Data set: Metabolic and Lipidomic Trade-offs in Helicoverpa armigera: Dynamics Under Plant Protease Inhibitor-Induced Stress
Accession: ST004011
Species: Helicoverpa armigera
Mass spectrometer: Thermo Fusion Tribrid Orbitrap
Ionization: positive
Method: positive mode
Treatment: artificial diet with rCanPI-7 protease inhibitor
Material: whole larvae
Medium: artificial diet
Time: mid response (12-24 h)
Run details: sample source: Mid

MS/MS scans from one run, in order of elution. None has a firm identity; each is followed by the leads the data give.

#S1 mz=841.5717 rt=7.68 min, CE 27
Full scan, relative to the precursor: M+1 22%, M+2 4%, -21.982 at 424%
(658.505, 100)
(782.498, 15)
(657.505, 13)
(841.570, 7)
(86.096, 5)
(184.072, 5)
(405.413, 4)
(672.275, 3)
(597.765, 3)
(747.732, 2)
Precursor loses C3H9N to 782.498. Low-mass fragments fit 86.096 C5H12N+.

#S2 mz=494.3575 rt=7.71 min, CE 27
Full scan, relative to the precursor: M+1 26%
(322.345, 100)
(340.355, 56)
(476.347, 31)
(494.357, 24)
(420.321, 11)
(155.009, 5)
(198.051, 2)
Likely the lipid LPE O-20:1 (C25H52NO6P, [M+H]+). A better scan would help confirm this. Estimated probability 0.84.
Peak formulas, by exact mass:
  494.357 C25H53NO6P+ precursor
  476.347 C25H51NO5P+ (H2O lost)
  420.321 C22H47NO4P+ (C3H6O2 lost)
  340.355 C22H46NO+ (C3H7O5P lost)
  322.345 C22H44N+ (C3H9O6P lost)
  155.009 C3H8O5P+

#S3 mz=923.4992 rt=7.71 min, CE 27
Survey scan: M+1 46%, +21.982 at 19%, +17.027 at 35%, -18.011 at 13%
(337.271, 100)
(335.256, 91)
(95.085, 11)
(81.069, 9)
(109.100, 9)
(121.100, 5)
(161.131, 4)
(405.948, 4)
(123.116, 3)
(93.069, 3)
Likely formula C45H80O15P2 ([M+H]+, ion C45H81O15P2+). Estimated probability 0.81.
Structure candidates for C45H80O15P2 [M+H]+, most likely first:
  CCC=CC=CC=CCCCCCCCCCC(=O)OCC(O)COP(=O)(O)OCC(O)COP(=O)(O)OCC(O)COC(=O)CCCCCCCCC=CC=CCCCCC (0.30)
  not listed (0.70)
Peak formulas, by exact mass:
  337.271 C21H37O3+
  335.256 C21H35O3+
  161.131 C12H17+
  121.100 C9H13+
  109.100 C8H13+
  95.085 C7H11+
  81.069 C6H9+
